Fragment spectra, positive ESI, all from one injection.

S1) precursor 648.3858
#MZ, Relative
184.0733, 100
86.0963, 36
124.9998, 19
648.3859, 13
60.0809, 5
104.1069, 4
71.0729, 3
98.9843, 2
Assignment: Likely formula C32H58NO10P ([M+H]+, ion C32H59NO10P+). Likely class: Glycerophospholipids. Eluted at 7.9 min.
Peak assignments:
  60.0809 C3H10N+
  86.0963 C5H12N+
  124.9998 C2H6O4P+
  184.0733 C5H15NO4P+
  648.3859 precursor

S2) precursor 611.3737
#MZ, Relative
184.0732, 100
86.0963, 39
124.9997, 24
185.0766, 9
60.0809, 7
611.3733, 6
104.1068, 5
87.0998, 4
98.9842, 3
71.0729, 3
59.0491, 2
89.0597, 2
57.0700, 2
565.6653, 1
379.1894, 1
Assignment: Ion formula C29H57NO10P+; adduct and structure open. Likely class: Glycerophospholipids. What was isolated is the M+1 isotope of that ion. Eluted at 7.7 min.

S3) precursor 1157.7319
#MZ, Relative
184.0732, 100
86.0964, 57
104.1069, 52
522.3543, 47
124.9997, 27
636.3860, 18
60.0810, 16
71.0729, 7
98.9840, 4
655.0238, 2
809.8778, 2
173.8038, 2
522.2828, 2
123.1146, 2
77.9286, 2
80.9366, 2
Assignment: Fragments with one fitting formula: 104.1069 C5H14NO+, 86.0964 C5H12N+, 60.0810 C3H10N+. No confident formula. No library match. Eluted at 7.7 min.

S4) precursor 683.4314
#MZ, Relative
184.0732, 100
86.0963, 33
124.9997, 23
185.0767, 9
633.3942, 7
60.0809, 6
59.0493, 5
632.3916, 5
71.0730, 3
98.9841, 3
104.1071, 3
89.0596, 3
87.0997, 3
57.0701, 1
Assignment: Fragments with one fitting formula: 86.0963 C5H12N+, 60.0809 C3H10N+, 59.0493 C3H7O+. No confident formula. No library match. Eluted at 7.8 min.

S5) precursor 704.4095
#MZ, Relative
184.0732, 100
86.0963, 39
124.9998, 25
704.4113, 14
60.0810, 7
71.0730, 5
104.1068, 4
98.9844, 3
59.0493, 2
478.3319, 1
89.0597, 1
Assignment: Ion formula probably C35H63NO11P+. Eluted at 7.9 min.
Peak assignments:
  60.0810 C3H10N+
  86.0963 C5H12N+
  124.9998 C2H6O4P+
  184.0732 C5H15NO4P+
  704.4113 precursor

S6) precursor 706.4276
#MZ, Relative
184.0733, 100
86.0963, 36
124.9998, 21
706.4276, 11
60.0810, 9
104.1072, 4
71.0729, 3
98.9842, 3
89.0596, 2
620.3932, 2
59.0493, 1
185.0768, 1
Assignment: Ion formula probably C35H65NO11P+. Eluted at 7.8 min.
Peak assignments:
  60.0810 C3H10N+
  86.0963 C5H12N+
  104.1072 C5H14NO+
  124.9998 C2H6O4P+
  184.0733 C5H15NO4P+
  706.4276 precursor

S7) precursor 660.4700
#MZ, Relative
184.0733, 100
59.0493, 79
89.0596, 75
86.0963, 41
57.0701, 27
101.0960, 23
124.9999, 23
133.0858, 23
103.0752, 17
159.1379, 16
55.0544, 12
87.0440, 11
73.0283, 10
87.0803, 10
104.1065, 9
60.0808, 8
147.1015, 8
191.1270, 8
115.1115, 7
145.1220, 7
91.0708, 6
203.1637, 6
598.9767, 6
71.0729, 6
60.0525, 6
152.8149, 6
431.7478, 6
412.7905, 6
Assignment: Fragments with one fitting formula: 159.1379 C9H19O2+, 147.1015 C7H15O3+, 145.1220 C8H17O2+, 133.0858 C6H13O3+, 115.1115 C7H15O+, 104.1065 C5H14NO+, 103.0752 C5H11O2+, 101.0960 C6H13O+, 89.0596 C4H9O2+, 87.0803 C5H11O+, 87.0440 C4H7O2+, 86.0963 C5H12N+, 73.0283 C3H5O2+, 60.0808 C3H10N+, 59.0493 C3H7O+, 57.0701 C4H9+, 55.0544 C4H7+. No confident formula. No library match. Eluted at 7.8 min.

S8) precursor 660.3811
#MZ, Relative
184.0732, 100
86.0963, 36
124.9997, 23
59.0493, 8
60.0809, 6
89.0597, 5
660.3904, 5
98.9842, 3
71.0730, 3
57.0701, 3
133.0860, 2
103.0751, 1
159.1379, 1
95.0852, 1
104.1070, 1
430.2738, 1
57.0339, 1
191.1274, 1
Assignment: Ion formula probably C31H60NNaO10P+. Eluted at 7.9 min.
Peak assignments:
  59.0493 C3H7O+
  60.0809 C3H10N+
  86.0963 C5H12N+
  89.0597 C4H9O2+
  660.3904 precursor

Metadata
Source: Mus musculus
Acquired on: Q Exactive
Run details: extract: 70% methanol; material: blood serum
Study: BAAT knockout mouse metabolome
